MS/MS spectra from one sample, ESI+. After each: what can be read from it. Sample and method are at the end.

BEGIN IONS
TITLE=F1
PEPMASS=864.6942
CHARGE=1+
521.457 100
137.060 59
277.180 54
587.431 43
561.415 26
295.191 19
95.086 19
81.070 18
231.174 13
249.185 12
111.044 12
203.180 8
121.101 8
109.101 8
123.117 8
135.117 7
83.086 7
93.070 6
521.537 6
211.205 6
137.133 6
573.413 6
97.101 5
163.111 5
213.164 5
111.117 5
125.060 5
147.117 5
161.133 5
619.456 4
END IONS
Low-mass fragments fit 137.133 C10H17+, 135.117 C10H15+, 123.117 C9H15+, 121.101 C9H13+, 111.044 C6H7O2+, 109.101 C8H13+, 97.101 C7H13+, 95.086 C7H11+, 93.070 C7H9+, 83.086 C6H11+, 81.070 C6H9+. RT = 11.6 min

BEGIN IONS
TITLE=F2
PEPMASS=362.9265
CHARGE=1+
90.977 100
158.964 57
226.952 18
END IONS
Reads as inorganic or metal-containing ion. (p = 0.80). RT = 11.9 min

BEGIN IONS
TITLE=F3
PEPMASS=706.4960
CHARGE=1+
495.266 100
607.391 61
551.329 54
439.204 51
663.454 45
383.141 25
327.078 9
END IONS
Ranked ion formulas (unconfirmed): C44H69NO4P+ (100% of fragment height). RT = 11.8 min

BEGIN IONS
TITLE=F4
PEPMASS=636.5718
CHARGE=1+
109.101 100 C8H13+
95.086 90 C7H11+
121.101 79 C9H13+
107.086 72 C8H11+
81.070 67 C6H9+
135.117 63 C10H15+
93.070 61 C7H9+
149.133 48 C11H17+
161.133 47 C12H17+
133.101 44 C10H13+
147.117 43 C11H15+
119.086 40 C9H11+
123.117 35 C9H15+
163.148 35 C12H19+
159.117 30 C12H15+
105.070 29 C8H9+
175.148 28 C13H19+
173.133 26 C13H17+
203.180 25 C15H23+
215.180 24 C16H23+
189.164 21 C14H21+
145.101 21 C11H13+
187.148 20 C14H19+
201.164 18 C15H21+
83.086 16 C6H11+
177.164 16 C13H21+
217.195 15 C16H25+
229.195 14 C17H25+
91.054 13 C7H7+
271.243 13 C20H31+
97.101 12 C7H13+
137.133 12 C10H17+
79.054 11 C6H7+
213.164 11 C16H21+
131.086 10 C10H11+
243.211 10 C18H27+
END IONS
Ion C43H74NO2+, likely [M+NH4]+ of C43H70O2; structure open. (p = 0.75). RT = 11.5 min

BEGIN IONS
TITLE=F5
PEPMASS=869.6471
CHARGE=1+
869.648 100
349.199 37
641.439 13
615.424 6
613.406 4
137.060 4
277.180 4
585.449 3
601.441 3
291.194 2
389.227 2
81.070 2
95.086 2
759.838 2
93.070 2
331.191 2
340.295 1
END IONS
Low-mass fragments fit 95.086 C7H11+, 81.070 C6H9+. RT = 11.6 min

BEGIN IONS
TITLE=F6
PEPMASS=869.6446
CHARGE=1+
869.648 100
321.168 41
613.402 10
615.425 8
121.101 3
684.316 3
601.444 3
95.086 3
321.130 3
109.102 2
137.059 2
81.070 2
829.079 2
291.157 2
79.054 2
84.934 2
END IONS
Low-mass fragments fit 121.101 C9H13+, 109.102 C8H13+, 95.086 C7H11+, 81.070 C6H9+. RT = 11.8 min

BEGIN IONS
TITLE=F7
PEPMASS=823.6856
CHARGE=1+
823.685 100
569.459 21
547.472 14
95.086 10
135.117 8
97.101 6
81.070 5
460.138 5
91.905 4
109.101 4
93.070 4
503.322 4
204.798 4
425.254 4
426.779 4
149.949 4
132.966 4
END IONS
Low-mass fragments fit 135.117 C10H15+, 109.101 C8H13+, 97.101 C7H13+, 95.086 C7H11+, 93.070 C7H9+, 81.070 C6H9+. RT = 11.6 min

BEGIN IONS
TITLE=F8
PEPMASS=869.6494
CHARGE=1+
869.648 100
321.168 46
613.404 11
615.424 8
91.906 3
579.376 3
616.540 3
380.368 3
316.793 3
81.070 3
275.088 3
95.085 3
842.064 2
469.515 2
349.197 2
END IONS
Low-mass fragments fit 95.085 C7H11+, 81.070 C6H9+. RT = 11.8 min

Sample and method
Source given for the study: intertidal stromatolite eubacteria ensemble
Mass spectrometer: Q Exactive
Preparation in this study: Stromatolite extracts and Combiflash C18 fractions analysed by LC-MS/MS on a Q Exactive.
Setting: intertidal pool
Project: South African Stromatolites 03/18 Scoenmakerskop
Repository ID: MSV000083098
